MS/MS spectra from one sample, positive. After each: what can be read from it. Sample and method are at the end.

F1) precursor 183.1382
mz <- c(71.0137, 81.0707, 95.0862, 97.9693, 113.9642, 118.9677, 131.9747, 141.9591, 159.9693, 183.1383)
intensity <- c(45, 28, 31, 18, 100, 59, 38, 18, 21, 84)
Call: Likely formula C11H18O2 ([M+H]+, ion C11H19O2+). Much of the strong signal is not assigned to this ion. RT = 5.1 min

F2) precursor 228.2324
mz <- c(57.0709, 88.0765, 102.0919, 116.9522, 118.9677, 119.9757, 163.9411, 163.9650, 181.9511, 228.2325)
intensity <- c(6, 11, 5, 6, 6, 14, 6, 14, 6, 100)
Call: The ion is C14H30NO+. RT = 5.1 min

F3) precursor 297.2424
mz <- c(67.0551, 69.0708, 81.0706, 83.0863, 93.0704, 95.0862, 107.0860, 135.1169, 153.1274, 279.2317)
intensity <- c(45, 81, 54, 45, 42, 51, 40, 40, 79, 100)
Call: Probably FA 18:2;O, C18H32O3, as [M+H]+. (p = 0.89). RT = 5.2 min.
Peak assignments: 67.0551 C5H7+; 69.0708 C5H9+; 81.0706 C6H9+; 83.0863 C6H11+; 93.0704 C7H9+; 95.0862 C7H11+; 107.0860 C8H11+; 135.1169 C10H15+; 153.1274 C10H17O+; 279.2317 C18H31O2+ loss of H2O

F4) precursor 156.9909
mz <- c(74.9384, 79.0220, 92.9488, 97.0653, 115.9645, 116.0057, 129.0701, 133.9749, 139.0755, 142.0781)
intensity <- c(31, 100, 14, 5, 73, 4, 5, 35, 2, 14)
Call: Likely inorganic or metal-containing ion. (p = 0.80). RT = 5.2 min

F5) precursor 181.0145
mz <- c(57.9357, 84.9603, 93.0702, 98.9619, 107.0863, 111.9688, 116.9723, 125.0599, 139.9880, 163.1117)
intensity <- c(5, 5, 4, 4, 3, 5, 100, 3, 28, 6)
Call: Likely inorganic or metal-containing ion. (p = 0.80). RT = 5.2 min

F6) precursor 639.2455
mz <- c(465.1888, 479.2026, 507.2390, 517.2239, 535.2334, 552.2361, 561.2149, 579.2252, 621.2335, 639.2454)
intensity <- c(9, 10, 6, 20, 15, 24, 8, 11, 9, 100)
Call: Likely formula C35H34N4O8 ([M+H]+, ion C35H35N4O8+). Class: Tetrapyrroles and derivatives. (p = 0.92). RT = 5.2 min.
Peak assignments: 479.2026 C33H25N3O+•; 561.2149 C33H29N4O5+ loss of C2H6O3; 579.2252 C33H31N4O6+ loss of C2H4O2; 621.2335 C35H33N4O7+ loss of H2O; 639.2454 C35H35N4O8+ (precursor)

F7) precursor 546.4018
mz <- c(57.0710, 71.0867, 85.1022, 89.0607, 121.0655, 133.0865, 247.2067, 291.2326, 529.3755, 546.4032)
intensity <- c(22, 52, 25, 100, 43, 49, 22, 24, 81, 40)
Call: Tentatively CCCCCCCCCc1ccc(OCCOCCOCCOCCOCCOCCOCCO)cc1 (C29H52O8, [M+NH4]+). Class: Phenol ethers. (p = 0.56). RT = 5.3 min.
Ranked candidates for C29H52O8 [M+NH4]+: CCCCCCCCCc1ccc(OCCOCCOCCOCCOCCOCCOCCO)cc1 0.56; CCCCCCC(C)(C)c1ccc(OCCOCCOCCOCCOCCOCCOCCO)cc1 0.09; CCC(C)CCC(CC)c1ccc(OCCOCCOCCOCCOCCOCCOCCO)cc1 0.04; something else 0.31
Peak assignments: 57.0710 C4H9+; 71.0867 C5H11+; 85.1022 C6H13+; 121.0655 C8H9O+; 247.2067 C17H27O+; 291.2326 C19H31O2+; 529.3755 C29H53O8+ loss of NH3; 546.4032 C29H56NO8+ (precursor)

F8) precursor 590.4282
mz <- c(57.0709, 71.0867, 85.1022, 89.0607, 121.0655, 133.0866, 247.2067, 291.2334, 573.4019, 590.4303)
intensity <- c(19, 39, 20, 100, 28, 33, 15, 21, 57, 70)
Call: Tentatively CCCCCCCCCc1ccc(OCCOCCOCCOCCOCCOCCOCCOCCO)cc1 or a related isomer (C31H56O9, [M+NH4]+). Class: Phenol ethers. (p = 0.52). RT = 5.3 min.
Ranked candidates for C31H56O9 [M+NH4]+: CCCCCCCCCc1ccc(OCCOCCOCCOCCOCCOCCOCCOCCO)cc1 0.42; CCCCCCC(C)(C)c1ccc(OCCOCCOCCOCCOCCOCCOCCOCCO)cc1 0.07; CCC(C)CCC(CC)c1ccc(OCCOCCOCCOCCOCCOCCOCCOCCO)cc1 0.03; something else 0.48
Peak assignments: 57.0709 C4H9+; 71.0867 C5H11+; 85.1022 C6H13+; 121.0655 C8H9O+; 247.2067 C17H27O+; 291.2334 C19H31O2+; 573.4019 C31H57O9+ loss of NH3; 590.4303 C31H60NO9+ (precursor)

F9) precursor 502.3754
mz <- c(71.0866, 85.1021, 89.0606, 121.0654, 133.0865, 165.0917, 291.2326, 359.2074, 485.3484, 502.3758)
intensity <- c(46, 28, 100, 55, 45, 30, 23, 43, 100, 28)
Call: Tentatively CCCCCCCCCc1ccc(OCCOCCOCCOCCOCCOCCO)cc1 or a related isomer (C27H48O7, [M+NH4]+). Class: Benzene and substituted derivatives. (p = 0.51). RT = 5.3 min.
Ranked candidates for C27H48O7 [M+NH4]+: CCCCCCC(C)(C)c1ccc(OCCOCCOCCOCCOCCOCCO)cc1 0.21; CCCCCCCCCc1ccc(OCCOCCOCCOCCOCCOCCO)cc1 0.14; something else 0.65
Peak assignments: 71.0866 C5H11+; 85.1021 C6H13+; 121.0654 C8H9O+; 165.0917 C10H13O2+; 359.2074 C18H31O7+; 485.3484 C27H49O7+ loss of NH3; 502.3758 C27H52NO7+ (precursor)

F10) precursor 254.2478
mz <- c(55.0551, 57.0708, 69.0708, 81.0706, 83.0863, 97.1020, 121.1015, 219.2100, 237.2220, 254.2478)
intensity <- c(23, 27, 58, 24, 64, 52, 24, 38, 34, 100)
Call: Likely formula C16H31NO ([M+H]+, ion C16H32NO+). Class: Fatty Acyls. (p = 0.75). RT = 5.4 min.
Peak assignments: 55.0551 C4H7+; 57.0708 C4H9+; 69.0708 C5H9+; 81.0706 C6H9+; 83.0863 C6H11+; 97.1020 C7H13+; 237.2220 C16H29O+ loss of NH3; 254.2478 C16H32NO+ (precursor)

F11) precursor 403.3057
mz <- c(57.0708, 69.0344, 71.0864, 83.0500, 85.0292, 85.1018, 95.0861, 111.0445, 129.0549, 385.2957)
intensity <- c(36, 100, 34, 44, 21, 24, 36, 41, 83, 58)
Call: Tentatively Span 40, CCCCCCCCCCCCCCCC(=O)OCC(O)C1OCC(O)C1O or a related isomer (C22H42O6, [M+H]+). Class: Fatty Acyls. (p = 0.66). RT = 5.4 min.
Ranked candidates: Span 40, CCCCCCCCCCCCCCCC(=O)OCC(O)C1OCC(O)C1O as [M+H]+ 0.66; CCCCCCCCCCCCCCCC(=O)OC(C(O)CO)C(O)C(O)CO as [M+H-H2O]+ 0.07; CCCCCCCCCCCCCCCC(=O)OC(CO)C(O)C(O)C(O)CO as [M+H-H2O]+ 0.06; 2,3,4,5,6-pentahydroxyhexyl hexadecanoate, CCCCCCCCCCCCCCCC(=O)OCC(O)C(O)C(O)C(O)CO as [M+H-H2O]+ 0.05; CCCCCCCCCCCCCCCC(=O)OC(CO)C1OCC(O)C1O as [M+H]+ 0.04; something else 0.12
Peak assignments: 57.0708 C4H9+; 69.0344 C4H5O+; 71.0864 C5H11+; 83.0500 C5H7O+; 85.0292 C4H5O2+; 85.1018 C6H13+; 95.0861 C7H11+; 111.0445 C6H7O2+; 129.0549 C6H9O3+; 385.2957 C22H41O5+ loss of H2O

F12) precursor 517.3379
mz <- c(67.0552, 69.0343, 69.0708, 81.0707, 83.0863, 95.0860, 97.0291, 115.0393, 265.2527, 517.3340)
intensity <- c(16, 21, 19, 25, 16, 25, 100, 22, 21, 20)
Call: Tentative composition C27H49O9+. Another ion of the same compound would help confirm this. (p = 0.51). RT = 5.4 min.
Peak assignments: 67.0552 C5H7+; 69.0343 C4H5O+; 69.0708 C5H9+; 81.0707 C6H9+; 83.0863 C6H11+; 95.0860 C7H11+; 97.0291 C5H5O2+; 115.0393 C5H7O3+; 265.2527 C18H33O+; 517.3340 C27H49O9+ (precursor)

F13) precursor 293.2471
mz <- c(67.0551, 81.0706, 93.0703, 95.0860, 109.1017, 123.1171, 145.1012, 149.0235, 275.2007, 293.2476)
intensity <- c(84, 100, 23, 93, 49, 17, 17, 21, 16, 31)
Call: Tentatively the lipid FA 18:3 methyl ester (C19H32O2, [M+H]+). (p = 0.58). RT = 5.4 min.
Peak assignments: 67.0551 C5H7+; 81.0706 C6H9+; 93.0703 C7H9+; 95.0860 C7H11+; 109.1017 C8H13+; 123.1171 C9H15+; 145.1012 C11H13+; 293.2476 C19H33O2+ (precursor)

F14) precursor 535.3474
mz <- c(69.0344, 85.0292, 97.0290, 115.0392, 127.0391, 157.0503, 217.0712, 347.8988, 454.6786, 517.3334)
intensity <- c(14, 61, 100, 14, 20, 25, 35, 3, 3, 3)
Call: By mass alone: 115.0392 C5H7O3+, 97.0290 C5H5O2+, 85.0292 C4H5O2+, 69.0344 C4H5O+. RT = 5.4 min

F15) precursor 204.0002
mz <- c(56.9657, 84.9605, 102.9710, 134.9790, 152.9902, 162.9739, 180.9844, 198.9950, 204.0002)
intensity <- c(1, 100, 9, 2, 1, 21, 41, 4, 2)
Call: Likely inorganic or metal-containing ion. (p = 0.80). RT = 5.4 min

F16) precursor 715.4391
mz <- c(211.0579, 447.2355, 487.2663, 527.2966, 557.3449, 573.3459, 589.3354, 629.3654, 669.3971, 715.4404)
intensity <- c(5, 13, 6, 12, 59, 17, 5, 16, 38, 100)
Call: Losses from the precursor: C2H6O to 669.3971. Tentative formulas, best first: C36H63N2O12+ (93% of fragment height). If right, neutral C36H62N2O12, [M+H]+. If C36H63N2O12+: assigned ions: 669.3971 C34H57N2O11+, 629.3654 C31H53N2O11+, 589.3354 C28H49N2O11+, 573.3459 C33H49O8+, 557.3449 C28H49N2O9+, 527.2966 C26H43N2O9+, 487.2663 C23H39N2O9+, 447.2355 C20H35N2O9+, 211.0579 C5H11N2O7+. RT = 5.5 min

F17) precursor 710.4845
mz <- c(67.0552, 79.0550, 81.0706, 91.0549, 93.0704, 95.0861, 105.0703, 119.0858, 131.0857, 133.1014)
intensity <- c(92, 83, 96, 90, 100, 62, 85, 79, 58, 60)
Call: Tentative formulas, best first: C39H68NO10+ (100% of fragment height). If C39H68NO10+: main product ions: 131.0857 C10H11+, 119.0858 C9H11+, 105.0703 C8H9+, 95.0861 C7H11+, 93.0704 C7H9+, 91.0549 C7H7+, 81.0706 C6H9+, 79.0550 C6H7+, 67.0552 C5H7+. RT = 5.5 min

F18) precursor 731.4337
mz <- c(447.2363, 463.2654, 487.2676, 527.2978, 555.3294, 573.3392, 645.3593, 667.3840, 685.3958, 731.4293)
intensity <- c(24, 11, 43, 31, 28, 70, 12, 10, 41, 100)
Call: Losses from the precursor: C2H6O to 685.3958. RT = 5.5 min

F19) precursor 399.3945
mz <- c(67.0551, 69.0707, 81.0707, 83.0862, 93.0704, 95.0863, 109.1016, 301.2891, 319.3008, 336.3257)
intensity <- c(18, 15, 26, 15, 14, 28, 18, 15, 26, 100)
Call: By mass alone: 109.1016 C8H13+, 95.0863 C7H11+, 93.0704 C7H9+, 83.0862 C6H11+, 81.0707 C6H9+, 69.0707 C5H9+, 67.0551 C5H7+. Tentative formulas, best first: C24H51N2O2+ (77% of fragment height). RT = 5.5 min

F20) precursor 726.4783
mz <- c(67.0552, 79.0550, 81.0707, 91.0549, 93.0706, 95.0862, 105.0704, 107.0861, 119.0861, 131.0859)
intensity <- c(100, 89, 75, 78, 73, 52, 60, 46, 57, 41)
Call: Tentative formulas, best first: C39H68NO11+ (96% of fragment height). If C39H68NO11+: peaks explained: 131.0859 C10H11+, 119.0861 C9H11+, 107.0861 C8H11+, 105.0704 C8H9+, 95.0862 C7H11+, 93.0706 C7H9+, 91.0549 C7H7+, 81.0707 C6H9+, 79.0550 C6H7+, 67.0552 C5H7+. RT = 5.5 min

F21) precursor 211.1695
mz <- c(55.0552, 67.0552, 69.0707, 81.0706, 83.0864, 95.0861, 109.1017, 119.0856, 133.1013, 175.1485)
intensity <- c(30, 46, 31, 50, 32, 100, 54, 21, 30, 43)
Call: Probably FA 13:1;O, C13H24O3, as [M+H-H2O]+. (p = 0.74). RT = 5.6 min.
Peak assignments: 55.0552 C4H7+; 67.0552 C5H7+; 69.0707 C5H9+; 81.0706 C6H9+; 83.0864 C6H11+; 95.0861 C7H11+; 109.1017 C8H13+; 175.1485 C13H19+ loss of 2 H2O

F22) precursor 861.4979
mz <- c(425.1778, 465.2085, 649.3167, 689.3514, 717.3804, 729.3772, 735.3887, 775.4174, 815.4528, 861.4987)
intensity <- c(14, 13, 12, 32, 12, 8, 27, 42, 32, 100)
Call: Unassigned. RT = 5.6 min

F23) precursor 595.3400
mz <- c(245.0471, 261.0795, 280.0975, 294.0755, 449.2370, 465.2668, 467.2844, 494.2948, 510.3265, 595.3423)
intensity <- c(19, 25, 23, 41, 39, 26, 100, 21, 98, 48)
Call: Unknown. RT = 5.7 min

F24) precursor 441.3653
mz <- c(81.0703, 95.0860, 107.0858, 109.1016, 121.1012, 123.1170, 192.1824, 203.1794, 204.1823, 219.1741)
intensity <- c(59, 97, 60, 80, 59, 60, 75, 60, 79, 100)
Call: By mass alone: 123.1170 C9H15+, 109.1016 C8H13+, 107.0858 C8H11+, 95.0860 C7H11+, 81.0703 C6H9+. RT = 5.7 min

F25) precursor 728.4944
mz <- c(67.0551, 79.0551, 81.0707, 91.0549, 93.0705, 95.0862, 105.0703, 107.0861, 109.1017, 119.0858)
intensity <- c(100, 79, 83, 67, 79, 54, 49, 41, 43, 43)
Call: Tentative formulas, best first: C39H70NO11+ (100% of fragment height). If C39H70NO11+: peaks explained: 119.0858 C9H11+, 109.1017 C8H13+, 107.0861 C8H11+, 105.0703 C8H9+, 95.0862 C7H11+, 93.0705 C7H9+, 91.0549 C7H7+, 81.0707 C6H9+, 79.0551 C6H7+, 67.0551 C5H7+. RT = 5.7 min

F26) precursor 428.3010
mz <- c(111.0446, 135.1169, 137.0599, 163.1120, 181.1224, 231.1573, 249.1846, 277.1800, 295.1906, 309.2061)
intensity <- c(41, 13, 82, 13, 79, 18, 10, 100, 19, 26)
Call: Likely formula C23H38O6 ([M+NH4]+, ion C23H42NO6+). (p = 0.85). RT = 5.7 min.
Peak assignments: 111.0446 C6H7O2+; 135.1169 C10H15+; 137.0599 C8H9O2+; 163.1120 C11H15O+; 181.1224 C11H17O2+; 249.1846 C16H25O2+; 295.1906 C17H27O4+; 309.2061 C18H29O4+

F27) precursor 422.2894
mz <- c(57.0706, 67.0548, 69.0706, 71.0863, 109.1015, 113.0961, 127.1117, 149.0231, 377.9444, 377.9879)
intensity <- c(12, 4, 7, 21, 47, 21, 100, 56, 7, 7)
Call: Tentative composition C24H40NO5+. (p = 0.86). RT = 5.8 min.
Peak assignments: 57.0706 C4H9+; 69.0706 C5H9+; 71.0863 C5H11+; 109.1015 C8H13+; 113.0961 C7H13O+; 127.1117 C8H15O+; 149.0231 C8H5O3+

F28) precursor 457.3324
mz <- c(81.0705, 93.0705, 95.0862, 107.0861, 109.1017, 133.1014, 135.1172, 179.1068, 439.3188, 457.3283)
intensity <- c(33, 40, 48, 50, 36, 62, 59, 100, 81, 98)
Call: By mass alone: 135.1172 C10H15+, 109.1017 C8H13+, 107.0861 C8H11+, 95.0862 C7H11+, 93.0705 C7H9+, 81.0705 C6H9+. RT = 5.8 min

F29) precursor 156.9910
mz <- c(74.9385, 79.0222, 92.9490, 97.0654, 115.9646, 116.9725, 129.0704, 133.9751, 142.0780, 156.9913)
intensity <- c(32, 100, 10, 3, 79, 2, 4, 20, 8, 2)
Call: Likely inorganic or metal-containing ion. (p = 0.80). RT = 5.8 min

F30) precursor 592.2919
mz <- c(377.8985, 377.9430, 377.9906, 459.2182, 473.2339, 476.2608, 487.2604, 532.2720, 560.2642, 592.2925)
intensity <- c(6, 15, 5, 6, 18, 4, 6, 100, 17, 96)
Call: Tentative composition C35H38N5O4+. This scan alone may not settle the call. (p = 0.72). RT = 5.8 min.
Peak assignments: 459.2182 C30H27N4O+; 473.2339 C31H29N4O+; 487.2604 C30H35N2O4+; 532.2720 C33H34N5O2+ loss of C2H4O2; 592.2925 C35H38N5O4+ (precursor)

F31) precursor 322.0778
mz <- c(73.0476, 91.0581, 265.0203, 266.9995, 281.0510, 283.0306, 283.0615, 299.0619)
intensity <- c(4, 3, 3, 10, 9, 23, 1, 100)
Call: Likely siloxane background ion. (p = 0.95). RT = 5.9 min

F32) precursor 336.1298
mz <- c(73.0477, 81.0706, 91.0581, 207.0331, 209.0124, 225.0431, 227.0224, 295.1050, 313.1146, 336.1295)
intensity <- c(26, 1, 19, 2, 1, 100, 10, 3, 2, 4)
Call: Likely siloxane background ion. (p = 0.95). RT = 5.9 min

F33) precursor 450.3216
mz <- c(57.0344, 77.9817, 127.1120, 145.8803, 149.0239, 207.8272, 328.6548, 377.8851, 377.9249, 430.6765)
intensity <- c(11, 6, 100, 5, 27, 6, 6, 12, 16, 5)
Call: Tentative composition C26H44NO5+. (p = 0.66). RT = 6.0 min.
Peak assignments: 57.0344 C3H5O+; 127.1120 C8H15O+; 149.0239 C8H5O3+

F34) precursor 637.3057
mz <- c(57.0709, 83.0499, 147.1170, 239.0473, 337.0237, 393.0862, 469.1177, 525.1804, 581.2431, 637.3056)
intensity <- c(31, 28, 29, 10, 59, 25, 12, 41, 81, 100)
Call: Tentative composition C33H51O8P2+. (p = 0.66). RT = 6.0 min.
Peak assignments: 57.0709 C4H9+; 83.0499 C5H7O+; 147.1170 C11H15+; 239.0473 C11H12O4P+; 337.0237 C11H15O8P2+; 393.0862 C15H23O8P2+; 469.1177 C21H27O8P2+; 525.1804 C25H35O8P2+; 581.2431 C29H43O8P2+ loss of C4H8; 637.3056 C33H51O8P2+ (precursor)

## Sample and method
Source: Jatropha mahafalensis
Instrument: Q Exactive
Method: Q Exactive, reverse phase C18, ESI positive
Extract: ethyl acetate (100%)
Material: leaves
Data set: sdiv ecometabolomics toydataset
